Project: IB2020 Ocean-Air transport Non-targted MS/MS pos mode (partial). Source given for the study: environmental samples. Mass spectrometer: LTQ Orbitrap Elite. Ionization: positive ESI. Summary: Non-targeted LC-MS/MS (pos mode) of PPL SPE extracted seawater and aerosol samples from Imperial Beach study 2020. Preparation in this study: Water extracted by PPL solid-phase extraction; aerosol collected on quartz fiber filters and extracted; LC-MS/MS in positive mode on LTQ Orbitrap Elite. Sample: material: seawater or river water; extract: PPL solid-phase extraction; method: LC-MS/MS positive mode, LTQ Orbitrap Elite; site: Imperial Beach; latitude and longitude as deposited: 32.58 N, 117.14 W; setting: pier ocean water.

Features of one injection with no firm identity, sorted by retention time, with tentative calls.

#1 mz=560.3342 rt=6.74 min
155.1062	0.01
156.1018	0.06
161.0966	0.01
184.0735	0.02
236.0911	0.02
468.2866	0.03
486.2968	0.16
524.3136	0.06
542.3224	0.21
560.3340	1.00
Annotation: Losses from the precursor: H2O to 542.3224. Fragments with one fitting formula: 155.1062 C9H15O2+. Formula: undetermined. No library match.

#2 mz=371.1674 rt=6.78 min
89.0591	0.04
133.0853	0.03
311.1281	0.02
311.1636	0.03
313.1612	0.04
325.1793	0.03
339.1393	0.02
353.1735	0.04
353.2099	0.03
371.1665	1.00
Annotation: Ion formula probably C16H28NaO8+. Another ion of the same compound would help confirm this.

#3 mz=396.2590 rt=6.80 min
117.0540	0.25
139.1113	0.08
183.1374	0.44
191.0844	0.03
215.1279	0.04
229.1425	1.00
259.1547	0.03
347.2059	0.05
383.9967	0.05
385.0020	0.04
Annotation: Likely formula C18H34O8 ([M+NH4]+, ion C18H38NO8+).

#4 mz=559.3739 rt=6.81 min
523.3541	0.01
524.3551	0.01
541.3613	0.22 C32H49N2O5+ (loss of H2O)
542.3646	0.16
543.3691	0.01
559.3718	1.00 C32H51N2O6+ precursor
Annotation: Ion formula probably C32H51N2O6+. This scan alone may not settle the call. Confidence 0.70.

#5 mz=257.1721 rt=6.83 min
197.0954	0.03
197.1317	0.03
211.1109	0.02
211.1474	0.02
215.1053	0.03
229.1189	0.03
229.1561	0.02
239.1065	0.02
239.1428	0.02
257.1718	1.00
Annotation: The ion is C12H26NaO4+. Another ion of the same compound would help confirm this.

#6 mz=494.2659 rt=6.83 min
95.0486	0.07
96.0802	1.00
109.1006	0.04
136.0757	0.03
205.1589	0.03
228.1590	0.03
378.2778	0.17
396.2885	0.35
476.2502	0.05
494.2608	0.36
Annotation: Losses from the precursor: H3PO4 to 396.2885. Fragments with one fitting formula: 96.0802 C6H10N+, 95.0486 C6H7O+. Formula: undetermined. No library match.

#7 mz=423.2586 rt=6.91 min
89.0582	0.01
97.0997	0.01
125.0956	0.03
135.0785	0.01
215.1265	0.05 C11H19O4+
229.1426	1.00 C12H21O4+
259.1523	0.02
391.1747	0.01
391.2220	0.12
405.2018	0.01
Annotation: [M+H]+ of C20H38O9; a weak lead is O=C(O)CCCCCCCCC(=O)OCCOCCOCCOCCOCCO or something close to it. Confidence 0.51.
Candidates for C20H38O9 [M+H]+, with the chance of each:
  O=C(O)CCCCCCCCC(=O)OCCOCCOCCOCCOCCO, p=0.36
  other, p=0.64

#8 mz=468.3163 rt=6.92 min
112.1118	0.04
133.0850	0.03
184.0729	0.03
215.1271	0.06 C11H19O4+
229.1426	1.00 C12H21O4+
259.1535	0.04
303.1785	0.03
391.2303	0.03
432.1290	0.02
450.3181	0.02
Annotation: Ion formula probably C22H46NO9+. Another ion of the same compound would help confirm this. Confidence 0.59.

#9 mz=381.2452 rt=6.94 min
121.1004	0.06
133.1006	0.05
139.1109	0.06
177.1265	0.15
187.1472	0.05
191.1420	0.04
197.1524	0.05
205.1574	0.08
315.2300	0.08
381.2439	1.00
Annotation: Ranked ion formulas (unconfirmed): C22H37O3S+ (score 0.75, explains 100%). If C22H37O3S+: peaks explained: 315.2300 C21H31O2+, 205.1574 C14H21O+, 197.1524 C12H21O2+, 191.1420 C13H19O+, 187.1472 C14H19+, 177.1265 C12H17O+, 139.1109 C9H15O+, 133.1006 C10H13+, 121.1004 C9H13+. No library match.

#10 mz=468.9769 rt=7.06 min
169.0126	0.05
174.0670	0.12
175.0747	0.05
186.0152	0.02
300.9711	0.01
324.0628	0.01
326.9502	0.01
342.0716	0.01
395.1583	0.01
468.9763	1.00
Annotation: Ranked ion formulas (unconfirmed): C15H11NaO14P+ (score 0.23, explains 81%). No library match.

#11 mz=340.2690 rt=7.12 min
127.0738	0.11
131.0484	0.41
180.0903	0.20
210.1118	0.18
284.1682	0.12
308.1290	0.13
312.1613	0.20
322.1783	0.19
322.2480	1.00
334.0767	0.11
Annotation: The ion is C16H38NO6+. This scan alone may not settle the call.

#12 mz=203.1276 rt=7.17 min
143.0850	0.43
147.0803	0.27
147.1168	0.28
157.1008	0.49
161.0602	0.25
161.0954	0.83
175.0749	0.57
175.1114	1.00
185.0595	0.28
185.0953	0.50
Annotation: Ion formula probably C10H19O4+. The call may need more than this one scan.

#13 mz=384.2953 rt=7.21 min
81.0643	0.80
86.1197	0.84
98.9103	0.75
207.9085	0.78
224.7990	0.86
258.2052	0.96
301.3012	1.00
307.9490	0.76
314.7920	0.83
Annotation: The ion is C18H42NO7+. This scan alone may not settle the call.

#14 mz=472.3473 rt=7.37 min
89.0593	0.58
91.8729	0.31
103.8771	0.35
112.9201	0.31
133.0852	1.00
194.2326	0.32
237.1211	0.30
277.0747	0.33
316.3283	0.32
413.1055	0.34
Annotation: The ion is C22H50NO9+. This scan alone may not settle the call.

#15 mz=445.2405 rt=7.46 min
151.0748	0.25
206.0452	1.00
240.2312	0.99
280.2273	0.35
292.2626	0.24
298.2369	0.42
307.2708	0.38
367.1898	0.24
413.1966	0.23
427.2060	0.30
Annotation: Fragments with one fitting formula: 151.0748 C9H11O2+. Formula: undetermined. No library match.

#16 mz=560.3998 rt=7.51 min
85.1007	0.42 C6H13+
89.0592	1.00 C4H9O2+
107.0699	0.09 C4H11O3+
117.0907	0.11 C6H13O2+
129.1268	0.08 C8H17O+
133.0854	0.69 C6H13O3+
139.1106	0.07 C9H15O+
173.1531	0.11 C10H21O2+
177.1114	0.23 C8H17O4+
184.0726	0.11 C9H12O4+•
Annotation: [M+NH4]+ of C26H54O11; best candidate, uncertain: CCCCCCOCCOCCOCCOCCOCCOCCOCCOCCOCCOCCO. Likely class: Organooxygen compounds. Confidence 0.52.
Candidates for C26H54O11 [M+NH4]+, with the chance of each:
  CCCCCCOCCOCCOCCOCCOCCOCCOCCOCCOCCOCCO, p=0.52
  CCC(C)CCOCCOCCOCCOCCOCCOCCOCCOCCOCCOCCO (in silico), p=0.03
  other, p=0.45

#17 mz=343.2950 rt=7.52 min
240.2314	1.00 C15H30NO+
269.1531	0.05
283.1328	0.07
283.1655	0.07
297.1473	0.04
297.1830	0.07
311.1268	0.04
325.1413	0.06
325.1780	0.08
325.2144	0.04
Annotation: The ion is C19H39N2O3+. Likely class: Carboxylic acids and derivatives. This scan alone may not settle the call. Confidence 0.98.

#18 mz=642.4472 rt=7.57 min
164.1427	0.35 C11H18N+
166.1220	0.68 C10H16NO+
168.1378	0.15 C10H18NO+
272.2000	0.33 C18H26NO+
290.2101	0.32 C18H28NO2+
318.2050	0.14 C19H28NO3+
606.4245	0.31 C37H56N3O4+ (loss of 2 H2O)
624.4348	1.00 C37H58N3O5+ (loss of H2O)
625.4379	0.27
642.4458	0.75 C37H60N3O6+ precursor
Annotation: Likely formula C37H59N3O6 ([M+H]+, ion C37H60N3O6+). Confidence 0.70.

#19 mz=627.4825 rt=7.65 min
81.0693	0.59 C6H9+
95.0850	0.66 C7H11+
105.0693	0.61 C8H9+
109.1006	0.51 C8H13+
121.1006	0.97 C9H13+
135.1161	1.00 C10H15+
145.1003	0.52 C11H13+
147.1163	0.49 C11H15+
149.1317	0.69 C11H17+
369.3492	0.60
Annotation: Likely formula C36H66O8 ([M+H]+, ion C36H67O8+). Confidence 0.82.

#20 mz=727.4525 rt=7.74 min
104.1058	0.01 C5H14NO+
166.0819	0.01
184.0724	0.03 C9H12O4+•
288.2820	0.01
420.2686	0.01
594.2247	0.01
691.4299	0.03 C41H59N2O7+ (loss of 2 H2O)
709.4380	0.13 C41H61N2O8+ (loss of H2O)
710.4416	0.06
727.4491	1.00 C41H63N2O9+ precursor
Annotation: Likely formula C41H62N2O9 ([M+H]+, ion C41H63N2O9+). Confidence 0.73.

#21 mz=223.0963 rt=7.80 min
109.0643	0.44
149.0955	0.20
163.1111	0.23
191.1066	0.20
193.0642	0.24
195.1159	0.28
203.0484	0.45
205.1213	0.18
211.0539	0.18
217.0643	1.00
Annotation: The ion is C12H15O4+. This scan alone may not settle the call.

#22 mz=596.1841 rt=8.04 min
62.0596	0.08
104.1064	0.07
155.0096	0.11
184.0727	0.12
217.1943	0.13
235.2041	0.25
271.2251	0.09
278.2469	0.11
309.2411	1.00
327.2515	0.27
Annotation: Fragments with one fitting formula: 104.1064 C5H14NO+, 62.0596 C2H8NO+. Formula: undetermined. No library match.

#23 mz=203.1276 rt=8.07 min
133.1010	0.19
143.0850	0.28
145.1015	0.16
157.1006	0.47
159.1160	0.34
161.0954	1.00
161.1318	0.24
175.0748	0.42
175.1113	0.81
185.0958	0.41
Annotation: Ion formula probably C10H19O4+. May be an in-source fragment.

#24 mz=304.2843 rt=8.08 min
74.0596	0.01 C3H8NO+
118.0859	0.01 C5H12NO2+
122.0808	0.04 C4H12NO3+
256.2629	0.12 C16H34NO+ (loss of CH4O2)
257.2661	0.02
286.2734	0.01 C17H36NO2+ (loss of H2O)
304.2838	1.00 C17H38NO3+ precursor
Annotation: [M+H]+ of C17H37NO3; a weak lead is N,N-bis(2-hydroxyethyl)tridecan-1-amine oxide, CCCCCCCCCCCCC[N+]([O-])(CCO)CCO or something close to it. Likely class: Organonitrogen compounds. Confidence 0.69.
Candidates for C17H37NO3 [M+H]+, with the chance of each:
  N,N-bis(2-hydroxyethyl)tridecan-1-amine oxide, CCCCCCCCCCCCC[N+]([O-])(CCO)CCO, p=0.69
  other, p=0.31

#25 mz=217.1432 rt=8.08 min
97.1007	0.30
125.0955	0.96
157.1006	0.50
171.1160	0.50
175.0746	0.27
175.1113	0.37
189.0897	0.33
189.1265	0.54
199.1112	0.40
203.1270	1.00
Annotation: Likely formula C11H20O4 ([M+H]+, ion C11H21O4+).

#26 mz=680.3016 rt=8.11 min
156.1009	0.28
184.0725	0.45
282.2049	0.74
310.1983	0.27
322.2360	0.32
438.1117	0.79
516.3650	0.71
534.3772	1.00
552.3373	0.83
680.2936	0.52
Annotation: Fragments with one fitting formula: 156.1009 C8H14NO2+. Formula: undetermined. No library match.

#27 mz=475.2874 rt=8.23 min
107.0854	0.04 C8H11+
109.1011	0.06 C8H13+
123.0803	0.05 C8H11O+
135.0804	0.04 C9H11O+
199.1122	0.04
270.2786	0.11
288.2897	0.04
347.1834	0.04
431.2397	0.05
475.2870	1.00 C22H44NaO9+ precursor
Annotation: The ion is C22H44NaO9+. Likely class: Fatty Acyls. Another ion of the same compound would help confirm this. Confidence 0.97.

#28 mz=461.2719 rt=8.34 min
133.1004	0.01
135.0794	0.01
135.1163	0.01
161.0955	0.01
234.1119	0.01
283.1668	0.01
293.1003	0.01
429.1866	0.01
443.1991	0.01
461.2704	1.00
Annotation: The ion is C21H42NaO9+. Another ion of the same compound would help confirm this.

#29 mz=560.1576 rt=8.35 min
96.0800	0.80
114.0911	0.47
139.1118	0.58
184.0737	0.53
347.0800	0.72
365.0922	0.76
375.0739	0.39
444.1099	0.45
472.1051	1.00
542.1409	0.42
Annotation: Fragments with one fitting formula: 114.0911 C6H12NO+, 96.0800 C6H10N+. Formula: undetermined. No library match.

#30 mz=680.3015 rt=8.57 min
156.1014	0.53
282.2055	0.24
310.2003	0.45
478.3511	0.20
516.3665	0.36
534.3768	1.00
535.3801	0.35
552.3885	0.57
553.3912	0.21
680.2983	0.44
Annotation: Fragments with one fitting formula: 156.1014 C8H14NO2+. Formula: undetermined. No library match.

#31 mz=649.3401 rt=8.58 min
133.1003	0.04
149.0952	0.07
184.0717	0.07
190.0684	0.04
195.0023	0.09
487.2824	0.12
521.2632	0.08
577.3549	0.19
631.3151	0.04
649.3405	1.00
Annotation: Fragments with one fitting formula: 149.0952 C10H13O+, 133.1003 C10H13+. Formula: undetermined. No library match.

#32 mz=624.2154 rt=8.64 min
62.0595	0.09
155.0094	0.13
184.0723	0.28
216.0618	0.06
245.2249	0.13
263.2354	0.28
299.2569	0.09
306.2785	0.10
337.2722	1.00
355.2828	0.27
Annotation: Fragments with one fitting formula: 62.0595 C2H8NO+. Formula: undetermined. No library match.

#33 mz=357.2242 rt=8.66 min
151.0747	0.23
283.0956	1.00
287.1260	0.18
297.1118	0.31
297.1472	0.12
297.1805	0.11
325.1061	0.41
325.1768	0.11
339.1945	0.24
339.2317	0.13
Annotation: Ion formula probably C17H34NaO6+. Another ion of the same compound would help confirm this.

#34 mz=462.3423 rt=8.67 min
86.0960	0.01
104.1066	0.46 C5H14NO+
105.1098	0.02
132.1016	0.14 C6H14NO2+
133.1051	0.01
462.3415	1.00 C24H48NO7+ precursor
Annotation: [M+H]+ of C24H47NO7; a weak lead is LDGCC 14:0, CCCCCCCCCCCCCC(=O)OCC(O)COC(OCC[N+](C)(C)C)C(=O)[O-] or something close to it. Confidence 0.63.
Candidates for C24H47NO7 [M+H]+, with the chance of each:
  LDGCC 14:0, CCCCCCCCCCCCCC(=O)OCC(O)COC(OCC[N+](C)(C)C)C(=O)[O-], p=0.63
  other, p=0.37
